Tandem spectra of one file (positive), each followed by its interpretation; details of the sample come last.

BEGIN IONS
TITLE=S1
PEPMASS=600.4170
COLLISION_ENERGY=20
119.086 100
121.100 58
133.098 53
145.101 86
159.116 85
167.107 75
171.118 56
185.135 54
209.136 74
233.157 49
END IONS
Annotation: No formula scored well. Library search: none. Elutes at 2.6 min.

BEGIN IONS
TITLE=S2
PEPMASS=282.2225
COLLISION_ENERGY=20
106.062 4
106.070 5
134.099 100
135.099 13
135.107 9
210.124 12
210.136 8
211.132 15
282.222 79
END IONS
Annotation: Tentative composition C20H28N+. A better scan would help confirm this. Much of the strong signal is not assigned to this ion. Elutes at 2.6 min.

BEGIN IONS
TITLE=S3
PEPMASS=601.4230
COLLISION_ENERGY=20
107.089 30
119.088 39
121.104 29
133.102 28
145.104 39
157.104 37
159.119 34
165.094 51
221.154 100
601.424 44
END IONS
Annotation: The ion is C40H57O4+. A better scan would help confirm this. Much of the strong signal is not assigned to this ion. Elutes at 2.7 min.

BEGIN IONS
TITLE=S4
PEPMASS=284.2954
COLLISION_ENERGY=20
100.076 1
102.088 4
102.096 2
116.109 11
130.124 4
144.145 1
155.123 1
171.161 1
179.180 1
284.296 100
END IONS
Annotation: The ion is C18H38NO+. A better scan would help confirm this. Elutes at 2.8 min.

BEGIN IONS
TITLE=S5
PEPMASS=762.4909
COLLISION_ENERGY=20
137.061 15 C8H9O2+
249.187 15 C16H25O2+
277.180 100 C17H25O3+
278.189 19
589.447 86 C36H61O6+
590.449 37
621.471 85 C37H65O7+
622.478 24 C33H69NO7P+
730.450 12
762.494 33 C39H73NO11P+ (precursor)
END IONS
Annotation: Tentatively the lipid PE 34:3;O3 (C39H72NO11P, [M+H]+). Confidence 0.57. Elutes at 2.8 min.

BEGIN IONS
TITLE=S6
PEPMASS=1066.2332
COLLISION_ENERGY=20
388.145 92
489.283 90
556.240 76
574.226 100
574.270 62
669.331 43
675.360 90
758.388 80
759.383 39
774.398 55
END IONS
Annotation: Reads as multiply charged ion. This ion alone may not settle the call. Confidence 0.90. The spectrum may be mixed. Elutes at 2.9 min.

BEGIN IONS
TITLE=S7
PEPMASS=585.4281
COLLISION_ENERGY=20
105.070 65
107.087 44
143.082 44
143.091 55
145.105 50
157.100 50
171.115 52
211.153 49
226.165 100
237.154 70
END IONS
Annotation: Tentative composition C40H57O3+. Much of the strong signal is not assigned to this ion. Elutes at 3.1 min.

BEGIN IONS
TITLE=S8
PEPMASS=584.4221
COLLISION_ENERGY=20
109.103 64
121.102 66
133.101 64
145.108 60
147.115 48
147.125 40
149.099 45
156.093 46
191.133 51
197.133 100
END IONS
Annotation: Small ions: 147.125 C5H15N4O+, 121.102 C9H13+, 109.103 C8H13+. No formula scored well. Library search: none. Elutes at 3.1 min.

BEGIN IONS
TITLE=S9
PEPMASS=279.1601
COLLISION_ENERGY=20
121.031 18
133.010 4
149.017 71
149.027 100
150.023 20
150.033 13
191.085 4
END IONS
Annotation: The ion is C16H23O4+. A better scan would help confirm this. Much of the strong signal is not assigned to this ion. Elutes at 3.1 min.

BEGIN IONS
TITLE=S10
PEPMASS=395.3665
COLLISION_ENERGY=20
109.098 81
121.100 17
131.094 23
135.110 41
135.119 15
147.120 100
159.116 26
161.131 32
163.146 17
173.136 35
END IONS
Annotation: The ion is C29H47+. May be an in-source fragment. Much of the strong signal is not assigned to this ion. Elutes at 3.2 min.

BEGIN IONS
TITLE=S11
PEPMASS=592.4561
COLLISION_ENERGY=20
147.119 12
149.130 13
151.150 11
161.137 14
175.144 26
203.187 12
257.239 11
297.256 24 C22H33+
395.369 100 C29H47+
396.372 21
END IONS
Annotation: [M+NH4]+ of C35H58O6; probably Stigmasterol glucoside, CCC(C=CC(C)C1CCC2C3CC=C4CC(OC5OC(CO)C(O)C(O)C5O)CCC4(C)C3CCC12C)C(C)C or a near isomer. Class: Steroids and steroid derivatives. Confidence 0.89. Elutes at 3.2 min.
Ranked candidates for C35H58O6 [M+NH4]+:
  Stigmasterol glucoside, CCC(C=CC(C)C1CCC2C3CC=C4CC(OC5OC(CO)C(O)C(O)C5O)CCC4(C)C3CCC12C)C(C)C, p=26%
  Clerosterol glucoside, C=C(C)C(CC)CCC(C)C1CCC2C3CC=C4CC(OC5OC(CO)C(O)C(O)C5O)CCC4(C)C3CCC12C, p=8%
  not listed, p=66%

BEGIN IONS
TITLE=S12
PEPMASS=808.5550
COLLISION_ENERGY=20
109.104 18
161.126 33
241.184 19
277.214 18 C18H29O2+
331.239 14
335.261 100
351.234 17 C24H31O2+
351.247 17
352.240 44
611.466 94
END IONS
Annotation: Probably PE 40:6;O, C45H78NO9P, as [M+H]+. A better scan would help confirm this. Confidence 0.75. Elutes at 3.2 min.

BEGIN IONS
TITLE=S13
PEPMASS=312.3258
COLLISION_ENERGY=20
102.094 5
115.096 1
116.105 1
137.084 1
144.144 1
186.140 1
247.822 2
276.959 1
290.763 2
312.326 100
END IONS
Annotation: Tentative composition C20H42NO+. A better scan would help confirm this. Elutes at 3.2 min.

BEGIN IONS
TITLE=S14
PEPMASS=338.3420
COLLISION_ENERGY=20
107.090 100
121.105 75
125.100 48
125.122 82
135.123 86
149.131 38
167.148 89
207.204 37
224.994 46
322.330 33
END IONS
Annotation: The ion is C22H44NO+. A better scan would help confirm this. Much of the strong signal is not assigned to this ion. Elutes at 3.3 min.

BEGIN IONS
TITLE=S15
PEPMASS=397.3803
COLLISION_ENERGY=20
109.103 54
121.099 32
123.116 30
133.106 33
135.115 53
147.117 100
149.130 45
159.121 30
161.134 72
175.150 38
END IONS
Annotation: Tentative composition C29H49+. May be an in-source fragment. Much of the strong signal is not assigned to this ion. Elutes at 3.4 min.

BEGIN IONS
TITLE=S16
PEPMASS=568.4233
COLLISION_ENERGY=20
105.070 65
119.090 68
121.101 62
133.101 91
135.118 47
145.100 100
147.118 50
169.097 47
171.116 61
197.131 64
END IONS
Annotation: The ion is C40H55O2+. The selected precursor is its M+1 isotope peak. Confidence 0.90. Elutes at 3.5 min.

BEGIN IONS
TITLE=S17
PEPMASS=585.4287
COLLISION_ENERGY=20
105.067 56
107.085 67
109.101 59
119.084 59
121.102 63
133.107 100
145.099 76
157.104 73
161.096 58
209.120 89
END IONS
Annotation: Tentative composition C40H57O3+. Much of the strong signal is not assigned to this ion. Elutes at 3.5 min.

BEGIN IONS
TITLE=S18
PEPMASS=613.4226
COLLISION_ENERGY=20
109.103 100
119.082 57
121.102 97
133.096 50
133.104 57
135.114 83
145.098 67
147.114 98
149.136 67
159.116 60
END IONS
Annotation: Tentative composition C41H57O4+. A better scan would help confirm this. Much of the strong signal is not assigned to this ion. Elutes at 3.5 min.

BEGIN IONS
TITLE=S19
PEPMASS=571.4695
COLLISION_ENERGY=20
105.070 8 C8H9+
107.086 7 C8H11+
109.103 5 C8H13+
121.097 4
121.103 12 C9H13+
131.085 5 C10H11+
133.097 5
135.118 8 C10H15+
317.253 5
571.473 100 C37H63O4+ (precursor)
END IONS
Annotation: Tentative composition C37H63O4+. A better scan would help confirm this. Confidence 0.77. Elutes at 3.5 min.

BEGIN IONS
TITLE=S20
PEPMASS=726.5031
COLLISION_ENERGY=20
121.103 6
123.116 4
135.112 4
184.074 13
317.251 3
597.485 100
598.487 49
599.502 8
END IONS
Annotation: The ion is C40H73NO8P+. Elutes at 3.7 min.

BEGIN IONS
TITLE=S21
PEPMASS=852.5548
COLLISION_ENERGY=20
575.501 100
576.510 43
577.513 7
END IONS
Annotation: Tentative composition C43H83NO13P+. Confidence 0.85. Elutes at 3.7 min.

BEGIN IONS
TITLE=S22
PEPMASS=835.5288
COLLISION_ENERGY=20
313.272 5 C19H37O3+
575.502 100
576.505 41
577.508 9
END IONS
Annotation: Tentatively the lipid PI 34:2 (C43H79O13P, [M+H]+). Confidence 0.64. Elutes at 3.7 min.

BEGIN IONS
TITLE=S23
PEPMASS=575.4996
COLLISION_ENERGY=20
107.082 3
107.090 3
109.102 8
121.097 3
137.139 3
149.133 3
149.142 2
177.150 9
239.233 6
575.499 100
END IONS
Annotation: Small ions: 149.133 C11H17+, 109.102 C8H13+. No formula scored well. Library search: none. Elutes at 3.7 min.

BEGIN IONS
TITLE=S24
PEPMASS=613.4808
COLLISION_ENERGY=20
107.086 12 C8H11+
109.102 13 C8H13+
121.102 11 C9H13+
135.118 10 C10H15+
147.120 11
159.118 11 C12H15+
173.131 10 C13H17+
261.219 10 C18H29O+
335.257 25 C21H35O3+
613.482 100 C39H65O5+ (precursor)
END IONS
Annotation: C39H65O5+; most likely C39H64O5 as [M+H]+. No structure assigned. Confidence 0.94. Elutes at 3.7 min.

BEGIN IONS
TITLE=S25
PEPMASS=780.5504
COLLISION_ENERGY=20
184.073 100 C5H15NO4P+
185.077 6
780.549 22 C44H79NO8P+ (precursor)
END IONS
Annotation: C44H79NO8P+; most likely C44H78NO8P as [M+H]+. No structure assigned. Class: Glycerophospholipids. A better scan would help confirm this. Confidence 0.90. Elutes at 3.8 min.

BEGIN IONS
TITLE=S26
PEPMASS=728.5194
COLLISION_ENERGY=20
109.105 5
123.118 4
169.029 3
184.073 24 C5H15NO4P+
263.234 6
599.450 5
599.503 100 C39H67O4+
600.504 37
600.527 12
601.503 9
END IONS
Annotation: Tentative composition C40H75NO8P+. Confidence 0.64. Elutes at 3.9 min.

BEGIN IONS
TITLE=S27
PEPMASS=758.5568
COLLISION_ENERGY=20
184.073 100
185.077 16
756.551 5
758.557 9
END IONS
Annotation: Probably PC 34:3, C42H78NO8P, as [M+H]+. The selected precursor is its M+2 isotope peak. Confidence 0.82. Elutes at 3.9 min.

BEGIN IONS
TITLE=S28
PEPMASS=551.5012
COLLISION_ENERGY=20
109.103 25 C8H13+
123.118 14 C9H15+
123.124 6
131.087 11 C10H11+
135.080 5 C9H11O+
137.124 4
173.126 10
239.233 11
387.296 5
551.503 100 C35H67O4+ (precursor)
END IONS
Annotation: The ion is C35H67O4+. Class: Glycerolipids. A better scan would help confirm this. Confidence 0.96. Elutes at 4.0 min.

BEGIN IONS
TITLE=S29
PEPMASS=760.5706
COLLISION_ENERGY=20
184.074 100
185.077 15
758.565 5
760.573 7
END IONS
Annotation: C42H81NO8P+; most likely C42H80NO8P as [M+H]+. No structure assigned. Class: Glycerophospholipids. The selected precursor is its M+2 isotope peak. Confidence 0.83. Elutes at 4.1 min.

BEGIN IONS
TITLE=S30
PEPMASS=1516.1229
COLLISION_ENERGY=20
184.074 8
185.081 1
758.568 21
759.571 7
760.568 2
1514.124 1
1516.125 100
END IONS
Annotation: The ion is C84H161N2O16P2+. This ion alone may not settle the call. Elutes at 4.1 min.

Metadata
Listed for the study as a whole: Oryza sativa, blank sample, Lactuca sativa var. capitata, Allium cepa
Acquired on: Waters Xevo G2 Q-Tof
Run details: organism: Allium cepa; tissue: leaf, stem; growth med: soil (promix and vermiculite); cultivar: Fresh red
Dataset: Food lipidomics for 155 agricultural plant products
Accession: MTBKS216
